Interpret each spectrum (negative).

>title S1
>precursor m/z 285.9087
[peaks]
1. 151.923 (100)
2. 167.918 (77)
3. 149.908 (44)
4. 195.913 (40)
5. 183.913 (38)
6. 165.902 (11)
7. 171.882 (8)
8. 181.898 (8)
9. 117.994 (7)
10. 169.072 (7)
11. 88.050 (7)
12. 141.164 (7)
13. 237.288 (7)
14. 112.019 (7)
Likely inorganic or metal-containing ion. Confidence 0.80. It comes off at 2.7 min. CE 35.

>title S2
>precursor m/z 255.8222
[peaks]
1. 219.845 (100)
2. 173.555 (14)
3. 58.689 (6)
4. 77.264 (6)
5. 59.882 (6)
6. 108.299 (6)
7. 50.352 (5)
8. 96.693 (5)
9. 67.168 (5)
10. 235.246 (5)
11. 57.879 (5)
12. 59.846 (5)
Likely inorganic or metal-containing ion. A better scan would help confirm this. Confidence 0.78. It comes off at 2.7 min. CE 35.

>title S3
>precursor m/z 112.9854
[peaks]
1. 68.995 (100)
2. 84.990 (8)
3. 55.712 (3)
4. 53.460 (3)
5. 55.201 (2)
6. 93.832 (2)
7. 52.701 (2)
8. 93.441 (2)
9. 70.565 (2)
[M-H]- of C2HF3O2; best candidate, uncertain: Trifluoroacetic acid, O=C(O)C(F)(F)F. Confidence 0.65. It comes off at 2.7 min. CE 35.
Ranked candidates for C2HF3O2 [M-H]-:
- Trifluoroacetic acid, O=C(O)C(F)(F)F 65%
- not listed 35%
Assigned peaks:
- 68.995 = CF3- loss of CO2
- 84.990 = CF3O- loss of CO

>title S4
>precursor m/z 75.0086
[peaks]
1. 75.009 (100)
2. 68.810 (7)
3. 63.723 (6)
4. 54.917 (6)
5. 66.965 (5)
Ion formula probably C2H3O3-. A better scan would help confirm this. It comes off at 2.7 min. CE 35.

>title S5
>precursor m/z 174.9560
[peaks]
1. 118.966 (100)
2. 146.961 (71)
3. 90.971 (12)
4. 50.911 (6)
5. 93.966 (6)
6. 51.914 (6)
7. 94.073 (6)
Likely calcium adduct ion: CaC3H3O6-. Confidence 0.89. It comes off at 2.7 min. CE 35.

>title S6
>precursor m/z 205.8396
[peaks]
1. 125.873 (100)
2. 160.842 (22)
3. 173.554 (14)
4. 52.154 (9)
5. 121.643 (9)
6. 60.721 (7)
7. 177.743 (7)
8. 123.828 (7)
Likely inorganic or metal-containing ion. Confidence 0.80. It comes off at 2.8 min. CE 35.

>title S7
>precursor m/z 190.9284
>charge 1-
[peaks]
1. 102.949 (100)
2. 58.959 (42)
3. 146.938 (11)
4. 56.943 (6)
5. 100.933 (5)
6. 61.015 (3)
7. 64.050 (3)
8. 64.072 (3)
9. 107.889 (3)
Likely inorganic or metal-containing ion. Confidence 0.80. It comes off at 2.8 min. CE 35.

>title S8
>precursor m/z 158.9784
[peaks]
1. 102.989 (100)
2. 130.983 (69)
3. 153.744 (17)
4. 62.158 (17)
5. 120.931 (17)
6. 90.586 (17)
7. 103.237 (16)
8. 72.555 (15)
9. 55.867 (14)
Likely magnesium adduct ion: MgC3H3O6-. A better scan would help confirm this. Confidence 0.84. It comes off at 2.8 min. CE 35.

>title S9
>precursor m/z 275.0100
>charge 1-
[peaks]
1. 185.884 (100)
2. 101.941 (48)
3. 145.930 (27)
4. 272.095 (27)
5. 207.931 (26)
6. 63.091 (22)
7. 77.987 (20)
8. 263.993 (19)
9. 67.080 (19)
Likely inorganic or metal-containing ion. Confidence 0.65. It comes off at 2.8 min. CE 35.

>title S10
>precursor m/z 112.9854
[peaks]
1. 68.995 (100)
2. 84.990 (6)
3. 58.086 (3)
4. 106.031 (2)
[M-H]- of C2HF3O2; best candidate, uncertain: Trifluoroacetic acid, O=C(O)C(F)(F)F. Confidence 0.60. It comes off at 2.8 min. CE 35.
Ranked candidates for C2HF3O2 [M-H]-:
- Trifluoroacetic acid, O=C(O)C(F)(F)F 60%
- not listed 40%
Assigned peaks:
- 68.995 = CF3- loss of CO2
- 84.990 = CF3O- loss of CO

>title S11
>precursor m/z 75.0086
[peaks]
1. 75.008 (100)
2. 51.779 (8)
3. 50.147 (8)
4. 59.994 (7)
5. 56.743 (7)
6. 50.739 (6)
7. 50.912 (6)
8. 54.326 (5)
Ion formula probably C2H3O3-. A better scan would help confirm this. It comes off at 2.8 min. CE 35.

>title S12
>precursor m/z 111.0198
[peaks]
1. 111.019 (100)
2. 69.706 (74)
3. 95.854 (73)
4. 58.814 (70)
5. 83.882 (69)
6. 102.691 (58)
Ion formula probably C4H3N2O2-. Possibly formed in the source. Some main peaks are unassigned, so the spectrum may be mixed. It comes off at 2.8 min. CE 35.

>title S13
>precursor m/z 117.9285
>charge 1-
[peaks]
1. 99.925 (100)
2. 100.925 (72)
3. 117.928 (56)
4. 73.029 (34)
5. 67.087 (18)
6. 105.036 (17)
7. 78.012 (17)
Likely inorganic or metal-containing ion. Confidence 0.80. It comes off at 2.8 min. CE 35.

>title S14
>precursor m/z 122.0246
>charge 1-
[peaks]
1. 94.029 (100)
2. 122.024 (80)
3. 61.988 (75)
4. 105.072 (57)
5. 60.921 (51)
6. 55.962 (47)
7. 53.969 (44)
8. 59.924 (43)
Ion formula probably C6H4NO2-. A better scan would help confirm this. Some main peaks are unassigned, so the spectrum may be mixed. It comes off at 2.8 min. CE 35.

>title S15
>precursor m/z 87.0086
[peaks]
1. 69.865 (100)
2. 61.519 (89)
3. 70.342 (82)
Composition C3H3O3-; not identified further. Possibly formed in the source. Some main peaks are unassigned, so the spectrum may be mixed. It comes off at 2.8 min. CE 35.

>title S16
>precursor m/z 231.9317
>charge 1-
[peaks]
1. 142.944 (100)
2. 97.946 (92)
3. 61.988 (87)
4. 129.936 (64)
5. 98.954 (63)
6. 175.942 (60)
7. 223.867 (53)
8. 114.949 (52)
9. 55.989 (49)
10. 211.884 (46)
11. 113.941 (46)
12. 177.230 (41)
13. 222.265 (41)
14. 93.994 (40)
Likely inorganic or metal-containing ion. Confidence 0.65. It comes off at 2.9 min. CE 35.

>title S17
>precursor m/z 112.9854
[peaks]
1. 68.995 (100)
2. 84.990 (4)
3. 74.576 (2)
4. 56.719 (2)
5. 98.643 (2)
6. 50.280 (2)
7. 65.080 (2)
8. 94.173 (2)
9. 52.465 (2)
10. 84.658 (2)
[M-H]- of C2HF3O2; best candidate, uncertain: Trifluoroacetic acid, O=C(O)C(F)(F)F. Class: Carboxylic acids and derivatives. Confidence 0.51. It comes off at 2.9 min. CE 35.
Ranked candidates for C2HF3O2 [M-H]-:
- Trifluoroacetic acid, O=C(O)C(F)(F)F 51%
- not listed 49%
Assigned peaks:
- 68.995 = CF3- loss of CO2

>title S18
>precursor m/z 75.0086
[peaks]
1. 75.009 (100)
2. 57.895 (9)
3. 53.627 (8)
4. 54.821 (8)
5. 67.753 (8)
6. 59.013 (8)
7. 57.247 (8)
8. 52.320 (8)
Ion formula probably C2H3O3-. A better scan would help confirm this. It comes off at 2.9 min. CE 35.

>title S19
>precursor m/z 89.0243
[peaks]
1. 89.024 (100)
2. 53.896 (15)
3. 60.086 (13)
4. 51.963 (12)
Composition C3H5O3-; not identified further. Possibly formed in the source. It comes off at 2.9 min. CE 35.

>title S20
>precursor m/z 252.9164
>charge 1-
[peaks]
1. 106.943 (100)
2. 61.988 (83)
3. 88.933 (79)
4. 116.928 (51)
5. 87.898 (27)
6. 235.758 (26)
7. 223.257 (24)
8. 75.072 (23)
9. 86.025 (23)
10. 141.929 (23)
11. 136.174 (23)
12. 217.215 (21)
Likely inorganic or metal-containing ion. Confidence 0.80. It comes off at 2.9 min. CE 35.

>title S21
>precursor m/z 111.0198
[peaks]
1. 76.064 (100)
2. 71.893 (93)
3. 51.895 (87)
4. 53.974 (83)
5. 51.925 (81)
Likely inorganic or metal-containing ion. Confidence 0.65. It comes off at 2.9 min. CE 35.

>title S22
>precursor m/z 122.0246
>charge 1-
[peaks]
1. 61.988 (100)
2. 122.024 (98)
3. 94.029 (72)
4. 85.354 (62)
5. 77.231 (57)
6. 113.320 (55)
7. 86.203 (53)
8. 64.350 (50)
Ion formula probably C6H4NO2-. Some main peaks are unassigned, so the spectrum may be mixed. It comes off at 2.9 min. CE 35.

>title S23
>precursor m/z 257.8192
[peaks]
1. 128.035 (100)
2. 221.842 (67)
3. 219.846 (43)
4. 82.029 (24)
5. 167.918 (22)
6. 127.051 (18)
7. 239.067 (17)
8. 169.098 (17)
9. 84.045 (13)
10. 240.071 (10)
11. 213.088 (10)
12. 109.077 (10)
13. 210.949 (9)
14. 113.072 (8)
Likely inorganic or metal-containing ion. A better scan would help confirm this. Confidence 0.78. The spectrum may be mixed. It comes off at 2.9 min. CE 35.

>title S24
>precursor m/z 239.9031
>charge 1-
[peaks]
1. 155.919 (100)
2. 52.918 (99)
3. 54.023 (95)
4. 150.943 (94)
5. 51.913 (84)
Likely inorganic or metal-containing ion. Confidence 0.65. It comes off at 2.9 min. CE 35.

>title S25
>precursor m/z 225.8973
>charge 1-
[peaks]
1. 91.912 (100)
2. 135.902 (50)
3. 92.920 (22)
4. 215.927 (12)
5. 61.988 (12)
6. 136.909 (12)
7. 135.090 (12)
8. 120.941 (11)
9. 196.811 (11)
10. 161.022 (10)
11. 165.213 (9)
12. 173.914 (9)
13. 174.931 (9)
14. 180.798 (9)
Likely inorganic or metal-containing ion. Confidence 0.80. It comes off at 3.0 min. CE 35.

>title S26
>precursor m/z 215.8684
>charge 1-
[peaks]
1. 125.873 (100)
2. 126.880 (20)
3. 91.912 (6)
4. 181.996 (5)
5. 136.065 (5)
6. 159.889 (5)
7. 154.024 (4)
Likely inorganic or metal-containing ion. Confidence 0.80. It comes off at 3.0 min. CE 35.

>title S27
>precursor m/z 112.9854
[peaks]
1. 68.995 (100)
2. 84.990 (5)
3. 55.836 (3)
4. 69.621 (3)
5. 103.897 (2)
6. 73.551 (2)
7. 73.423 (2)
[M-H]- of C2HF3O2; best candidate, uncertain: Trifluoroacetic acid, O=C(O)C(F)(F)F. Confidence 0.51. It comes off at 3.0 min. CE 35.
Ranked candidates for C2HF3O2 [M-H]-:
- Trifluoroacetic acid, O=C(O)C(F)(F)F 51%
- not listed 49%
Assigned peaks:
- 68.995 = CF3- loss of CO2
- 84.990 = CF3O- loss of CO

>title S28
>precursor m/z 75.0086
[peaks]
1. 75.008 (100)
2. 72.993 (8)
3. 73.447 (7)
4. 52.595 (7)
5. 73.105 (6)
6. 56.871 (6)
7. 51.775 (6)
Composition C2H3O3-; not identified further. A better scan would help confirm this. It comes off at 3.0 min. CE 35.

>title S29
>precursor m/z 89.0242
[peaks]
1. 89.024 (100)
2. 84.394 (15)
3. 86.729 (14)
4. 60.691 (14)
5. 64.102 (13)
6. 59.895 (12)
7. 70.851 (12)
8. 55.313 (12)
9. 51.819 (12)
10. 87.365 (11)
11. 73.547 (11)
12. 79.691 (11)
Composition C3H5O3-; not identified further. Possibly formed in the source. Some main peaks are unassigned, so the spectrum may be mixed. It comes off at 3.0 min. CE 35.

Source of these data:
Organism: Vibrio cholerae
Acquired on: Thermo Fusion Orbitrap
Study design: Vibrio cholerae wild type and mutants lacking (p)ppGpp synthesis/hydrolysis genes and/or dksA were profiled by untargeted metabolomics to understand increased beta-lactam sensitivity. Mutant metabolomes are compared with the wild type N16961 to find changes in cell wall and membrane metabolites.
Material: bacterial cells
Strain: N16961 background
Method: rp neg
Study: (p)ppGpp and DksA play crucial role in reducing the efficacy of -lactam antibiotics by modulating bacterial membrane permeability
